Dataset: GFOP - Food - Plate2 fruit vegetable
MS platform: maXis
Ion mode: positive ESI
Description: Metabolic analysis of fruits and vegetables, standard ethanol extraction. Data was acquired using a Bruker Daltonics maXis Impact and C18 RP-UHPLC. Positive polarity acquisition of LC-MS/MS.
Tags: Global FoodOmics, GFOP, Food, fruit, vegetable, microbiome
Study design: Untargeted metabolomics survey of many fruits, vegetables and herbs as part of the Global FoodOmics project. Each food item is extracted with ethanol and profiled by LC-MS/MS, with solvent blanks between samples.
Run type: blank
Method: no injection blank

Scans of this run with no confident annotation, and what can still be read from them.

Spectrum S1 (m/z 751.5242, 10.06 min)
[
148.9964, int 100
751.5205, int 72 "precursor"
625.5146, int 44
577.5195, int 37
748.4890, int 24
603.5375, int 24 "C39H71O4+"
626.5193, int 21
749.5037, int 21
578.5301, int 19
579.5340, int 18
623.4985, int 17
629.5456, int 14 "C39H74NaO4+"
604.5320, int 14
601.5180, int 12
167.0069, int 12
95.0861, int 11 "C7H11+"
622.4809, int 10
263.2329, int 6
627.5274, int 6
467.2571, int 6
183.0387, int 6
]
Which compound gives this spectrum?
Ion formula C41H77NaO8P+; adduct and structure open. Estimated probability 0.99.

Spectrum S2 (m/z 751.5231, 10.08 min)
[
148.9971, int 100 "C2H7NaO4P+"
751.5231, int 75 "precursor"
625.5170, int 50
577.5205, int 43 "C37H69O4+"
579.5340, int 20
603.5287, int 20
749.5072, int 20
626.5244, int 19 "C39H71NaO4+•"
748.4996, int 18
167.0073, int 16 "C2H9NaO5P+"
604.5356, int 15
623.5001, int 15
578.5228, int 14
629.5433, int 14
467.2484, int 12
622.4895, int 12
471.2797, int 11
576.5056, int 11
627.5268, int 10
263.2358, int 9
624.5015, int 8
95.0864, int 7 "C7H11+"
]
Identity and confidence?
Ion C41H77NaO8P+, likely [M+Na]+ of C41H77O8P; structure open. Class: Glycerophospholipids. Estimated probability 0.95.
Chance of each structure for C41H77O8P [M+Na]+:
30% CCCCCCCCC=CCCCCCCCC(=O)OCC(COP(=O)(O)OCC)OC(=O)CCCCCCCC=CCCCCCCCC
7% CCCCCCCCC=CCCCCCCCC(=O)OCC(COP(=O)(OC)OC)OC(=O)CCCCCCCC=CCCCCCCCC
63% something else

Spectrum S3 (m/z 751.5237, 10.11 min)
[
148.9978, int 100 "C2H7NaO4P+"
751.5206, int 75 "precursor"
625.5184, int 53
577.5170, int 32
749.5073, int 25
626.5173, int 20
603.5342, int 20
748.4993, int 14
629.5448, int 13 "C39H74NaO4+"
622.4973, int 13
623.5012, int 13
578.5257, int 13
604.5411, int 12
579.5469, int 11 "C39H72NaO+"
576.5013, int 10
467.2508, int 10 "C23H41NaO6P+"
624.4994, int 9
627.5192, int 8
167.0082, int 7 "C2H9NaO5P+"
267.2683, int 7 "C18H35O+"
337.1081, int 7
630.5500, int 6
]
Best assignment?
Ion C41H77NaO8P+, likely [M+Na]+ of C41H77O8P; structure open. Estimated probability 0.95.
Chance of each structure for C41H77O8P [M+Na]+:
30% CCCCCCCCC=CCCCCCCCC(=O)OCC(COP(=O)(O)OCC)OC(=O)CCCCCCCC=CCCCCCCCC
7% CCCCCCCCC=CCCCCCCCC(=O)OCC(COP(=O)(OC)OC)OC(=O)CCCCCCCC=CCCCCCCCC
63% something else

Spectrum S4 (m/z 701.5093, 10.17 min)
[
575.5016, int 100 "C37H67O4+"
576.5068, int 37
577.5164, int 22 "C37H69O4+"
313.2761, int 15
183.0413, int 14 "C5H12O5P+"
239.2381, int 11 "C16H31O+"
148.9976, int 11
573.4886, int 10 "C37H65O4+"
263.2355, int 8 "C18H31O+"
337.2755, int 7 "C21H37O3+"
578.5269, int 7
698.4599, int 7
699.4644, int 5
574.4879, int 5
601.5150, int 5
698.9535, int 5
551.5037, int 5 "C35H67O4+"
95.0855, int 4 "C7H11+"
109.0999, int 4
603.5320, int 4 "C39H71O4+ (loss of H3PO4)"
81.0707, int 3
314.2830, int 3
]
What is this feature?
Tentatively 1-palmitoyl-2-linoleoyl-glycero-3-phosphoethanol, CCCCCC=CCC=CCCCCCCCC(=O)OC(COC(=O)CCCCCCCCCCCCCCC)COP(=O)(O)OCC or a related isomer (C39H73O8P, [M+H]+). Class: Glycerophospholipids. Estimated probability 0.54.
Chance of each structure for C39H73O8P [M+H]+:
54% 1-palmitoyl-2-linoleoyl-glycero-3-phosphoethanol, CCCCCC=CCC=CCCCCCCCC(=O)OC(COC(=O)CCCCCCCCCCCCCCC)COP(=O)(O)OCC
13% CCCCCC=CCC=CCCCCCCCC(=O)OCC(COP(=O)(O)OCC)OC(=O)CCCCCCCCCCCCCCC
3% CCCCCC=CCC=CCCCCCCCC(=O)OC(COC(=O)C(C)CCCCCCCCCCCCC)COP(=O)(O)OCC
30% something else

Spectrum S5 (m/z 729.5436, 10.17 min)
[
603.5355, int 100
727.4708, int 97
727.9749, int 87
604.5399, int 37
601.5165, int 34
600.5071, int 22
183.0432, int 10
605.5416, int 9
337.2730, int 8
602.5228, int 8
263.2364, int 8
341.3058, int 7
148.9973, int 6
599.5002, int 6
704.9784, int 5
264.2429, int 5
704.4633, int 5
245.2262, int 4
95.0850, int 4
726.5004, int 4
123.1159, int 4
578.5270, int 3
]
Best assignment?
Tentatively CCCCCC=CCC=CCCCCCCCC(=O)OC(COC(=O)CCCCCCCCCCCCCCCCC)COP(=O)(O)OCC or a related isomer (C41H77O8P, [M+H]+).

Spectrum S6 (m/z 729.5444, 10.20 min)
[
603.5341, int 100 "C39H71O4+"
727.4713, int 55
727.9720, int 47
604.5381, int 42
601.5185, int 28 "C39H69O4+"
600.5024, int 17
602.5233, int 13
148.9966, int 12
605.5377, int 11
341.3047, int 9 "C21H41O3+"
183.0432, int 8 "C12H7O2+"
726.5123, int 6
263.2357, int 6 "C18H31O+"
264.2402, int 6
599.5065, int 6 "C39H67O4+"
337.2742, int 6 "C21H37O3+"
95.0864, int 4
704.4711, int 3
339.2918, int 3
123.1170, int 3
109.0995, int 3
338.2781, int 3
]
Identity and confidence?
Tentatively CCCCCC=CCC=CCCCCCCCC(=O)OC(COC(=O)CCCCCCCCCCCCCCCCC)COP(=O)(O)OCC or a related isomer (C41H77O8P, [M+H]+). Estimated probability 0.62.
Chance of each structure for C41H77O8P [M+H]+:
62% CCCCCC=CCC=CCCCCCCCC(=O)OC(COC(=O)CCCCCCCCCCCCCCCCC)COP(=O)(O)OCC
38% something else

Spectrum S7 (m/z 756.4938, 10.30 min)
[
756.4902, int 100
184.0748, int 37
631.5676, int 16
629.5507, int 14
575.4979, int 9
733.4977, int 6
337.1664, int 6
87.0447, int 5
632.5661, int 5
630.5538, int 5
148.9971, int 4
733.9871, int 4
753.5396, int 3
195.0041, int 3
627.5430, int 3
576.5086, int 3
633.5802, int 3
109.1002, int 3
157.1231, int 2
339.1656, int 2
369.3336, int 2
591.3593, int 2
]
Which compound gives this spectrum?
Low-mass fragments fit 157.1231 C9H17O2+, 87.0447 C4H7O2+. Formula: undetermined. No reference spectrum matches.

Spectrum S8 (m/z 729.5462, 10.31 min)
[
603.5339, int 100 "C39H71O4+"
604.5390, int 48
601.5164, int 29 "C39H69O4+"
600.5056, int 19
602.5212, int 13
727.4691, int 13
183.0408, int 13 "C5H12O5P+"
727.9833, int 11
605.5375, int 10
341.3048, int 8 "C21H41O3+"
337.2740, int 7 "C21H37O3+"
95.0849, int 7 "C7H11+"
263.2391, int 7
148.9957, int 7
109.1012, int 6 "C8H13+"
135.1165, int 6 "C10H15+"
155.0110, int 6 "C3H8O5P+"
123.1166, int 5 "C9H15+"
175.1471, int 4
267.2681, int 4
137.1321, int 3
726.5052, int 3
]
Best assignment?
Tentatively CCCCCC=CCC=CCCCCCCCC(=O)OC(COC(=O)CCCCCCCCCCCCCCCCC)COP(=O)(O)OCC or a related isomer (C41H77O8P, [M+H]+). Estimated probability 0.64.
Chance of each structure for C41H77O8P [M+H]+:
64% CCCCCC=CCC=CCCCCCCCC(=O)OC(COC(=O)CCCCCCCCCCCCCCCCC)COP(=O)(O)OCC
36% something else

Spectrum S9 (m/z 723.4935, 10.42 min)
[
148.9976, int 100
723.4927, int 82 "precursor"
597.4841, int 70
599.5004, int 55 "C39H67O4+"
575.5012, int 34 "C37H67O4+"
598.4900, int 32
600.5000, int 23
601.5175, int 22 "C39H69O4+"
721.4769, int 18
595.4678, int 16
577.5221, int 16 "C37H69O4+"
576.5108, int 15 "C37H68O4+•"
337.2778, int 13
551.5062, int 12 "C35H67O4+"
167.0103, int 11 "C4H8O5P+"
603.5381, int 11 "C39H71O4+"
467.2549, int 10 "C25H40O6P+"
263.2386, int 10 "C18H31O+"
443.2509, int 9
596.4769, int 8
183.0393, int 8
602.5238, int 7
]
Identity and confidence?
Ion formula probably C41H72O8P+. This spectrum alone may not be enough to confirm it. Estimated probability 0.64.
Chance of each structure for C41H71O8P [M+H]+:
17% CCC=CCC=CCC=CCCCCCCCC(=O)OC(COC(=O)CCCCCCCC=CCC=CCCCCC)COP(=O)(O)OCC
83% something else

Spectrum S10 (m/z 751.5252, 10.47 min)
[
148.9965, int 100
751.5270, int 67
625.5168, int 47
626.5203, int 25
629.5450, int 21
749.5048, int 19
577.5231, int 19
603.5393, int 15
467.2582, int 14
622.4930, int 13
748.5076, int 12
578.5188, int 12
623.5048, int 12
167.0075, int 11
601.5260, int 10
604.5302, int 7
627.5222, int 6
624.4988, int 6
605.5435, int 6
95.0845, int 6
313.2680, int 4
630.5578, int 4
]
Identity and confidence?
Ion formula C41H77NaO8P+; adduct and structure open.

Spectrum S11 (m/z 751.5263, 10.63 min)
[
148.9973, int 100 "C2H7NaO4P+"
751.5263, int 64 "precursor"
625.5187, int 45
603.5364, int 25 "C39H71O4+"
629.5499, int 19 "C39H74NaO4+"
626.5193, int 19
749.5098, int 17
623.4993, int 15
748.4912, int 12
467.2534, int 11 "C23H41NaO6P+"
577.5181, int 9
604.5392, int 8
624.4970, int 8
630.5577, int 7
601.5140, int 7
109.0998, int 7
627.5391, int 6
337.2777, int 6
121.0993, int 6
575.5125, int 5
622.4796, int 5
167.0058, int 5
]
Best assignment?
Ion C41H77NaO8P+, likely [M+Na]+ of C41H77O8P; structure open. Estimated probability 0.96.
Chance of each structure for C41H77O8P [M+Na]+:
30% CCCCCCCCC=CCCCCCCCC(=O)OCC(COP(=O)(O)OCC)OC(=O)CCCCCCCC=CCCCCCCCC
7% CCCCCCCCC=CCCCCCCCC(=O)OCC(COP(=O)(OC)OC)OC(=O)CCCCCCCC=CCCCCCCCC
63% something else

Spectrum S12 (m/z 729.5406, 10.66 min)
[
603.5334, int 100 "C39H71O4+"
604.5356, int 49
601.5193, int 38 "C39H69O4+"
600.5037, int 16
148.9977, int 15
341.3098, int 11
602.5184, int 11
183.0406, int 11
605.5408, int 8
727.4810, int 8
727.9752, int 7
263.2364, int 6 "C18H31O+"
337.2777, int 5
267.2697, int 5 "C18H35O+"
726.4980, int 5
95.0861, int 5 "C7H11+"
81.0700, int 5 "C6H9+"
264.2412, int 4
155.0102, int 4
578.5264, int 4
109.1025, int 3
201.0489, int 3
]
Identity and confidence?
Tentatively CCCCCC=CCC=CCCCCCCCC(=O)OC(COC(=O)CCCCCCCCCCCCCCCCC)COP(=O)(O)OCC or a related isomer (C41H77O8P, [M+H]+). Estimated probability 0.63.
Chance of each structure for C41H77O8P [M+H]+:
63% CCCCCC=CCC=CCCCCCCCC(=O)OC(COC(=O)CCCCCCCCCCCCCCCCC)COP(=O)(O)OCC
37% something else

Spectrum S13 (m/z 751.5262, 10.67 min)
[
148.9978, int 100 "C2H7NaO4P+"
751.5225, int 77 "precursor"
625.5203, int 71
749.5099, int 27
626.5235, int 25
603.5339, int 24
629.5554, int 23
167.0079, int 17 "C2H9NaO5P+"
623.4957, int 14
604.5410, int 14
577.5141, int 13
467.2589, int 12
748.4921, int 11
622.4892, int 9
601.5186, int 9
627.5282, int 8
624.5021, int 8
602.5272, int 7
630.5602, int 6
578.5225, int 5
123.1166, int 5 "C9H15+"
600.4907, int 5
]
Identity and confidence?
Ion C41H77NaO8P+, likely [M+Na]+ of C41H77O8P; structure open. Estimated probability 0.97.
Chance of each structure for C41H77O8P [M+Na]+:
30% CCCCCCCCC=CCCCCCCCC(=O)OCC(COP(=O)(O)OCC)OC(=O)CCCCCCCC=CCCCCCCCC
7% CCCCCCCCC=CCCCCCCCC(=O)OCC(COP(=O)(OC)OC)OC(=O)CCCCCCCC=CCCCCCCCC
63% something else

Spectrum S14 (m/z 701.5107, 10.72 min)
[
575.5026, int 100 "C37H67O4+"
576.5070, int 40
577.5174, int 30 "C37H69O4+"
573.4861, int 26 "C37H65O4+"
148.9983, int 20
239.2366, int 12 "C16H31O+"
313.2752, int 11 "C19H37O3+"
183.0420, int 11 "C5H12O5P+"
699.4932, int 10
574.4922, int 9
578.5237, int 7
551.5013, int 6 "C35H67O4+"
95.0858, int 6 "C7H11+"
698.4623, int 6
579.5350, int 5 "C37H71O4+"
698.9518, int 5
123.1178, int 5 "C9H15+"
109.1019, int 5 "C8H13+"
603.5291, int 5
600.5051, int 4
155.0087, int 4
263.2386, int 4 "C18H31O+"
]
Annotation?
Tentatively 1-palmitoyl-2-linoleoyl-glycero-3-phosphoethanol, CCCCCC=CCC=CCCCCCCCC(=O)OC(COC(=O)CCCCCCCCCCCCCCC)COP(=O)(O)OCC or a related isomer (C39H73O8P, [M+H]+). Estimated probability 0.54.
Chance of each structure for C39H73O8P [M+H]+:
54% 1-palmitoyl-2-linoleoyl-glycero-3-phosphoethanol, CCCCCC=CCC=CCCCCCCCC(=O)OC(COC(=O)CCCCCCCCCCCCCCC)COP(=O)(O)OCC
13% CCCCCC=CCC=CCCCCCCCC(=O)OCC(COP(=O)(O)OCC)OC(=O)CCCCCCCCCCCCCCC
3% CCCCCC=CCC=CCCCCCCCC(=O)OC(COC(=O)C(C)CCCCCCCCCCCCC)COP(=O)(O)OCC
30% something else

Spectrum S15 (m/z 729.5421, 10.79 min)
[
603.5330, int 100 "C39H71O4+"
604.5385, int 46
601.5159, int 31 "C39H69O4+"
600.5073, int 17
602.5208, int 11
183.0400, int 11
148.9954, int 11
341.3025, int 10
727.4673, int 10
605.5367, int 8
727.9727, int 7
726.5123, int 7
263.2392, int 6
95.0849, int 6 "C7H11+"
267.2679, int 6 "C18H35O+"
245.2254, int 6 "C18H29+"
337.2794, int 6
109.0998, int 5
137.1324, int 5 "C10H17+"
85.1010, int 4
135.1174, int 4
121.1008, int 4
]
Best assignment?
Tentatively CCCCCC=CCC=CCCCCCCCC(=O)OC(COC(=O)CCCCCCCCCCCCCCCCC)COP(=O)(O)OCC or a related isomer (C41H77O8P, [M+H]+). Estimated probability 0.63.
Chance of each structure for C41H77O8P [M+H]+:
63% CCCCCC=CCC=CCCCCCCCC(=O)OC(COC(=O)CCCCCCCCCCCCCCCCC)COP(=O)(O)OCC
37% something else
